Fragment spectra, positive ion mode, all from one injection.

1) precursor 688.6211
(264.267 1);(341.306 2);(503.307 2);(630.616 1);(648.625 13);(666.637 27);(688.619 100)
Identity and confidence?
Likely inorganic or metal-containing ion. It comes off at 500 s.

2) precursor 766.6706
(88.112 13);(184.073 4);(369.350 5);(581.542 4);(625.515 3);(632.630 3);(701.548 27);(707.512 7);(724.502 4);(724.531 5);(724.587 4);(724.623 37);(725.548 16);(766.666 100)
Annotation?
Losses from the precursor: C3H6 to 724.623. Small ions: 88.112 C5H14N+. No formula scored well. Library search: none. It comes off at 536 s.

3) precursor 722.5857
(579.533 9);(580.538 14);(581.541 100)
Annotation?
Formula candidates: C43H81NO5P+ (score 0.27, explains 94%). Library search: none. It comes off at 442 s.

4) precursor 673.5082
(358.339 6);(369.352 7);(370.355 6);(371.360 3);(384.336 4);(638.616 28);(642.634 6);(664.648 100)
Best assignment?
Likely inorganic or metal-containing ion. It comes off at 560 s.

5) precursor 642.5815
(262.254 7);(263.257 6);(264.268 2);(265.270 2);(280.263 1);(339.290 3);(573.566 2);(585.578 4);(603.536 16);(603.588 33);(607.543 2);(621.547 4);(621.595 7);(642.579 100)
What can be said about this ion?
Tentative composition C40H77NNaO3+. Another ion of the same compound would help confirm this. It comes off at 488 s.

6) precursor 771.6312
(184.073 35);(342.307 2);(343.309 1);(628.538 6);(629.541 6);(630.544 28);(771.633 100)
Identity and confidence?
Tentatively the lipid SM 39:2;O2 (C44H87N2O6P, [M+H]+). It comes off at 419 s.
Assigned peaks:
- 771.633 C44H88N2O6P+ precursor
- 184.073 C5H15NO4P+

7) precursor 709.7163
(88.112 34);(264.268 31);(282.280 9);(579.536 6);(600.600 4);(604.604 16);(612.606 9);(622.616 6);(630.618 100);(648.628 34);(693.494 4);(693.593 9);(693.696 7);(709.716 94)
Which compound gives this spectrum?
Small ions: 88.112 C5H14N+. Formula candidates: C45H93N2O3+ (score 0.10, explains 34%). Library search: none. It comes off at 514 s.

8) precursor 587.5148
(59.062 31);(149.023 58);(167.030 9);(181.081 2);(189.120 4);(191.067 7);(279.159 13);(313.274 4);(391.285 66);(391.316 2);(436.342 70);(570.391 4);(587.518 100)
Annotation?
Tentative composition C37H67N2O3+. Another ion of the same compound would help confirm this. It comes off at 505 s.

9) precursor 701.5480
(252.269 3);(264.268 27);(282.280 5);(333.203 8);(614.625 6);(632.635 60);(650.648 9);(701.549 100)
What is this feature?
Composition C45H74NaO4+; not identified further. Another ion of the same compound would help confirm this. It comes off at 535 s.

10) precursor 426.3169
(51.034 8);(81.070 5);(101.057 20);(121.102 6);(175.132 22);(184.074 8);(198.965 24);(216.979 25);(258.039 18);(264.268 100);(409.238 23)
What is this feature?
Small ions: 121.102 C9H13+, 81.070 C6H9+. No formula scored well. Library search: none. It comes off at 470 s.

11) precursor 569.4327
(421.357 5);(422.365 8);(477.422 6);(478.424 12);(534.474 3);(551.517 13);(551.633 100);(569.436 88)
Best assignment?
Tentative composition C35H62KO3+. Another ion of the same compound would help confirm this. Some main peaks are unassigned, so the spectrum may be mixed. It comes off at 496 s.

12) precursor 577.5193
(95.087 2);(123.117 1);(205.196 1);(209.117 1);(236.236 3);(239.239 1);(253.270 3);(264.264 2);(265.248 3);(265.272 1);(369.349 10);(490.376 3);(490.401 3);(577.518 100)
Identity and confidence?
Small ions: 123.117 C9H15+. No formula scored well. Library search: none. It comes off at 485 s.

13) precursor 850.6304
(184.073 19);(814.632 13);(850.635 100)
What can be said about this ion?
C49H89NO8P+; most likely C49H88NO8P as [M+H]+. No structure assigned. A better scan would help confirm this. It comes off at 448 s.
Assigned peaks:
- 850.635 C49H89NO8P+ precursor
- 184.073 C5H15NO4P+

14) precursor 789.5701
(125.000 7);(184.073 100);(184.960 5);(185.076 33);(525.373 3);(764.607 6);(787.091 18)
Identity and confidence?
Tentative composition C42H82N2O9P+. It comes off at 443 s.
Assigned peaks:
- 184.073 C5H15NO4P+
- 125.000 C2H6O4P+

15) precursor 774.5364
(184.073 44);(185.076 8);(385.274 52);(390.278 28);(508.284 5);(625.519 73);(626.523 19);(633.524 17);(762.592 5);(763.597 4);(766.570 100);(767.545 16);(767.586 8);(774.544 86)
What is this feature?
Tentative composition C45H77NO7P+. Likely class: Glycerophospholipids. It comes off at 405 s.
Assigned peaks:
- 774.544 C45H77NO7P+ precursor
- 633.524 C43H69O3+ (C2H8NO4P lost)
- 508.284 C27H43NO6P+
- 184.073 C5H15NO4P+

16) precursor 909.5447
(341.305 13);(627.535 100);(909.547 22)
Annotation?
Probably PI 38:4, C47H83O13P, as [M+Na]+. Another ion of the same compound would help confirm this. It comes off at 355 s.
Assigned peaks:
- 909.547 C47H83NaO13P+ precursor
- 341.305 C21H41O3+

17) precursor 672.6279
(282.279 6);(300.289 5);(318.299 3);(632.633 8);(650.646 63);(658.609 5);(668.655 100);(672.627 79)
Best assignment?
Composition C42H83NNaO3+; not identified further. Another ion of the same compound would help confirm this. Some main peaks are unassigned, so the spectrum may be mixed. It comes off at 525 s.

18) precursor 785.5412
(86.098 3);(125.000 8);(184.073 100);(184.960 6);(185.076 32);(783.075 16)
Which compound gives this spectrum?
Tentative composition C42H78N2O9P+. It comes off at 391 s.
Assigned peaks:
- 184.073 C5H15NO4P+
- 125.000 C2H6O4P+

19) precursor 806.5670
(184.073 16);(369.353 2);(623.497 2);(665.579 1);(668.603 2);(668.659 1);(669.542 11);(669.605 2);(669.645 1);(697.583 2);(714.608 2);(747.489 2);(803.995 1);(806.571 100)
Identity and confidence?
Probably PC 38:6, C46H80NO8P, as [M+H]+. It comes off at 497 s.
Assigned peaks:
- 806.571 C46H81NO8P+ precursor
- 714.608 C45H80NO5+ (CHO3P lost)
- 369.353 C27H45+
- 184.073 C5H15NO4P+

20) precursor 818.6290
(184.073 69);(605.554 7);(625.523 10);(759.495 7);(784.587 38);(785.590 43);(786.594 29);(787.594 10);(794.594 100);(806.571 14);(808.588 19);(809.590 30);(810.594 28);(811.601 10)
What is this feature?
Tentative composition C45H89NO9P+. It comes off at 390 s.

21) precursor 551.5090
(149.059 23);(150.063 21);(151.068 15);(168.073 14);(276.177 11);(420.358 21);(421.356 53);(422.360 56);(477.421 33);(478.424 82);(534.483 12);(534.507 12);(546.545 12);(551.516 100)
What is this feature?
Losses from the precursor: NH3 to 534.483. No formula scored well. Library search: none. It comes off at 495 s.

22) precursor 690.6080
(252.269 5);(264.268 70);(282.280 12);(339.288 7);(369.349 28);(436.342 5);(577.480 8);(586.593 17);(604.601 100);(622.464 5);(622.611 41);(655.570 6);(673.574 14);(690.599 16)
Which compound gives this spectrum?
Formula candidates: C43H80NO5+ (score 0.30, explains 92%). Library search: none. It comes off at 506 s.

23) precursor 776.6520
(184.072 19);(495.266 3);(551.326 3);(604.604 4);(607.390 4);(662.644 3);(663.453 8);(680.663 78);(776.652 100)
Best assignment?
Probably PC O-36:0, C44H90NO7P, as [M+H]+. It comes off at 510 s.
Assigned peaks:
- 776.652 C44H91NO7P+ precursor
- 604.604 C40H78NO2+ (C4H13O5P lost)
- 184.072 C5H15NO4P+

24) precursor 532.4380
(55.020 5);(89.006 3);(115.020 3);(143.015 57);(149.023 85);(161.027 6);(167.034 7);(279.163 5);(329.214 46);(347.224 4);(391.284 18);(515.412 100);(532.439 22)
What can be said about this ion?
Losses from the precursor: NH3 to 515.412. Formula candidates: C30H62NO4S+ (score 0.50, explains 71%). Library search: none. It comes off at 442 s.

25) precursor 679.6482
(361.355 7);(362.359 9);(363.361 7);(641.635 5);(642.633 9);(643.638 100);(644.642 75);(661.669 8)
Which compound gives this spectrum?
Likely inorganic or metal-containing ion. It comes off at 560 s.

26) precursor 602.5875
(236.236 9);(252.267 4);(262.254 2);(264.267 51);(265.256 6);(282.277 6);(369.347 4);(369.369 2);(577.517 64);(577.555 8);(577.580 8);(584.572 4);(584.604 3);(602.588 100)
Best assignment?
Tentative composition C40H76NO2+. It comes off at 485 s.

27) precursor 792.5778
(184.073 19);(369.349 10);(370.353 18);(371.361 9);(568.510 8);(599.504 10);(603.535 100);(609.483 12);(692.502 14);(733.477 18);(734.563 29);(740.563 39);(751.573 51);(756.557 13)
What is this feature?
Tentative composition C42H83NO10P+. It comes off at 367 s.
Assigned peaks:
- 756.557 C42H79NO8P+ (2 H2O lost)
- 734.563 C40H81NO8P+ (C2H2O2 lost)
- 692.502 C40H71NO6P+ (C2H12O4 lost)
- 603.535 C39H71O4+ (C3H12NO6P lost)
- 599.504 C39H67O4+ (C3H16NO6P lost)
- 369.349 C27H45+
- 184.073 C5H15NO4P+

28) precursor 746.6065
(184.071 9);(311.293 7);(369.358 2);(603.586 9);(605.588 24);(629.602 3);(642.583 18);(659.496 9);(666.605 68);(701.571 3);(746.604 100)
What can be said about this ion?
Tentative composition C42H85NO7P+. It comes off at 488 s.

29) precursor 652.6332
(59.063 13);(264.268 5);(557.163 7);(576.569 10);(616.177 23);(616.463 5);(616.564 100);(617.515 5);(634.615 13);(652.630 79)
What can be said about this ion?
Likely inorganic or metal-containing ion. It comes off at 483 s.

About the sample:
Organism or sample type: Mus musculus
Treatment: maternal Mediterranean high-fat diet, no BPA
Time: 10 months
Material: plasma
Dataset: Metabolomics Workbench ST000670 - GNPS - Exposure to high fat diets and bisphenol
